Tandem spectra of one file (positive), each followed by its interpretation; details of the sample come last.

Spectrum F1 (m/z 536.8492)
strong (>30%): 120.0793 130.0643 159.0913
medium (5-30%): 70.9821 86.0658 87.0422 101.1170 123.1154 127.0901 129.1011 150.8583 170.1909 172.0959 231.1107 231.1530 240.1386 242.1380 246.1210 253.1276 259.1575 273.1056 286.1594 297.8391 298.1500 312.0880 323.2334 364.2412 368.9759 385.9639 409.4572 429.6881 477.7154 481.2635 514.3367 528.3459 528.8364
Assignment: Fragments with one fitting formula: 170.1909 C11H24N+, 87.0422 C4H7O2+. No confident formula. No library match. Retention 6.1 min.

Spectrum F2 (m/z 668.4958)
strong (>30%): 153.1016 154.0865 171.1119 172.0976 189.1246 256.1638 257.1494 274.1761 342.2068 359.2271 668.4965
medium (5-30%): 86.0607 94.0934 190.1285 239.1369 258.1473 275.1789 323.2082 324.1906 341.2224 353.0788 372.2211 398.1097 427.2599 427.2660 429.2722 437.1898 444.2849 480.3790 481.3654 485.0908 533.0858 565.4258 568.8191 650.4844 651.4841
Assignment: Likely formula C35H65N5O7 ([M+H]+, ion C35H66N5O7+). Estimated probability 0.75. Retention 6.2 min.
Fragment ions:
668.4965 C35H66N5O7+ precursor
650.4844 C35H64N5O6+
565.4258 C32H57N2O6+
444.2849 C20H38N5O6+
429.2722 C20H37N4O6+
427.2660 C23H39O7+
427.2599 C20H35N4O6+
372.2211 C16H30N5O5+
342.2068 C21H28NO3+
274.1761 C12H24N3O4+
257.1494 C12H21N2O4+
189.1246 C8H17N2O3+
172.0976 C8H14NO3+
171.1119 C8H15N2O2+
154.0865 C8H12NO2+
153.1016 C8H13N2O+
86.0607 C4H8NO+
Possible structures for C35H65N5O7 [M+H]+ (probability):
CCCCCCCCCCCCCCC(=O)NCCCC(=O)NCCCC(=O)NCCCC(=O)NCCCC(=O)NCCCC(=O)O (in silico), p=13%
something else, p=87%

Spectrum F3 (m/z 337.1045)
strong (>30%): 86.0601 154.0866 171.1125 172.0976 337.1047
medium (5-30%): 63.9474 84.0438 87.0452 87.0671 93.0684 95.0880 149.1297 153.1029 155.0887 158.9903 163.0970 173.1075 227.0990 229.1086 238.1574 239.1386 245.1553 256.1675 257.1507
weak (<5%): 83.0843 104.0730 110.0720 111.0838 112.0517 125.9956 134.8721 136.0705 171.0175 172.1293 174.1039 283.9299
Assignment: Fragments with one fitting formula: 87.0452 C4H7O2+, 86.0601 C4H8NO+. Formula candidates: C12H21N2O7S+, score 0.08. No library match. Retention 6.2 min.

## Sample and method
Source given for the study: environmental samples
MS platform: maXis
Preparation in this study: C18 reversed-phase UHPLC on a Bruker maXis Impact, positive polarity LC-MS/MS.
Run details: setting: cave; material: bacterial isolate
Title: Cave Bacteria Metabolic Profiling
